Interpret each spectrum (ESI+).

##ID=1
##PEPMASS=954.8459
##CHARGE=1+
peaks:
67.0550 79 [C5H7+]; 69.0455 30; 69.0707 48 [C5H9+]; 71.0611 46; 79.0550 37 [C6H7+];
81.0706 99 [C6H9+]; 83.0862 41 [C6H11+]; 93.0704 49 [C7H9+]; 95.0861 100 [C7H11+]; 109.1016 46 [C8H13+];
121.1016 37 [C9H13+]; 599.5031 36 [C39H67O4+]; 655.5651 60 [C43H75O4+]; 657.5818 79 [C43H77O4+]
END
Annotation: Ion formula probably C61H112NO6+. Retention 13.3 min.

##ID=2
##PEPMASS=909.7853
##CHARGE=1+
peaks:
67.0551 5 [C5H7+]; 69.0706 5 [C5H9+]; 71.0863 5 [C5H11+]; 74.0973 4; 81.0706 7 [C6H9+];
83.0863 4 [C6H11+]; 95.0863 8 [C7H11+]; 97.1019 3 [C7H13+]; 109.1018 4 [C8H13+]; 603.5406 3 [C39H71O4+];
605.5530 3; 607.5586 3; 625.5171 3 [C39H70NaO4+]; 909.7878 100 [precursor]
END
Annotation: Ion formula probably C57H106NaO6+. Retention 13.6 min.

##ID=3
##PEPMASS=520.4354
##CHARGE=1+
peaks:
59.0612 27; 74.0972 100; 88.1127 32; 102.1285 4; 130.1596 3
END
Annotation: By mass alone: 88.1127 C5H14N+, 74.0972 C4H12N+, 59.0612 C2H7N2+. Retention 13.7 min.

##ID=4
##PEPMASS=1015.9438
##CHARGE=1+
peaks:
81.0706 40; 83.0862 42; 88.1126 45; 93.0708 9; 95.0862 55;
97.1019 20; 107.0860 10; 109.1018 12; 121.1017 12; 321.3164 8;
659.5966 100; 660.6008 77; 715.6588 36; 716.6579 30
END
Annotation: Ion formula C65H124NO6+; adduct and structure open. The selected precursor is its M+1 isotope peak. Retention 14.2 min.

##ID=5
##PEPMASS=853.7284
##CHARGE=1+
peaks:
67.0551 8 [C5H7+]; 69.0708 10 [C5H9+]; 71.0864 22 [C5H11+]; 81.0707 25 [C6H9+]; 83.0863 18 [C6H11+];
85.1019 8 [C6H13+]; 95.0862 29 [C7H11+]; 109.1019 10 [C8H13+]; 551.5024 15; 552.5057 17;
578.5232 9; 579.5276 32; 580.5336 16; 853.7263 100 [precursor]
END
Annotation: Ion formula C53H98NaO6+; adduct and structure open. Likely class: Glycerolipids. This ion alone may not settle the call. Retention 14.4 min.

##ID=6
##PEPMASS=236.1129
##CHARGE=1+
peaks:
57.0344 9 [C3H5O+ (loss of C6H13NO5)]; 113.0604 7 [C6H9O2+ (loss of C3H9NO4)]; 116.9685 11; 117.0550 3; 141.0009 8;
159.0654 100 [C7H11O4+ (loss of C2H7NO2)]; 195.0365 8; 219.0481 24
END
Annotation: [M+NH4]+ of C9H14O6; probably triacetin, CC(=O)OCC(COC(C)=O)OC(C)=O or a near isomer. Retention 14.7 min.
Possible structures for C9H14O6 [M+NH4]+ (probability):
  41% triacetin, CC(=O)OCC(COC(C)=O)OC(C)=O
  4% 1,1-diacetyloxypropan-2-yl acetate, CC(=O)OC(C)C(OC(C)=O)OC(C)=O
  55% none of these

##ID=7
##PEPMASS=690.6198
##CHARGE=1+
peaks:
81.0706 9 [C6H9+]; 95.0861 17 [C7H11+]; 109.1017 17 [C8H13+]; 121.1016 9 [C9H13+]; 123.1172 8 [C9H15+];
135.1172 14 [C10H15+]; 147.1169 27 [C11H15+]; 149.1326 10 [C11H17+]; 161.1326 22 [C12H17+]; 175.1486 11 [C13H19+];
301.1401 24; 369.3518 100 [C27H45+]; 370.3546 18; 413.2670 50
END
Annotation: A weak lead: CE 20:4, C47H76O2, [M+NH4]+. Retention 16.1 min.

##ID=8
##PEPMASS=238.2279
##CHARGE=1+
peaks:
72.0815 3 [C4H10N+ (loss of C10H18N2)]; 91.9360 5; 100.1126 2; 138.1152 3; 139.1232 4 [C8H15N2+ (loss of C6H13N)];
166.1463 6; 167.1543 61 [C10H19N2+ (loss of C4H9N)]; 168.1572 2; 193.1702 5 [C12H21N2+ (loss of C2H7N)]; 198.1853 35;
238.2277 100 [precursor]
END
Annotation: Ion formula probably C14H28N3+. This spectrum alone may not be enough to confirm it. Retention 17.2 min.

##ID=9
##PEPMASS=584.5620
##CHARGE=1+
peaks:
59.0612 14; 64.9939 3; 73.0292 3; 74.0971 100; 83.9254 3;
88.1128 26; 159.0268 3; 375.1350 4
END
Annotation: By mass alone: 88.1128 C5H14N+, 74.0971 C4H12N+. Ranked ion formulas (unconfirmed): C36H74NO4+ 0.78. Retention 17.5 min.

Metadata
Organism: Homo sapiens
Study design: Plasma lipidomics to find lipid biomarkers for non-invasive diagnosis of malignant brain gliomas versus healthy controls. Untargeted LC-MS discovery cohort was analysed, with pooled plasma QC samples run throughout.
Extract: chloroform/methanol (2:1)
Material: plasma
Data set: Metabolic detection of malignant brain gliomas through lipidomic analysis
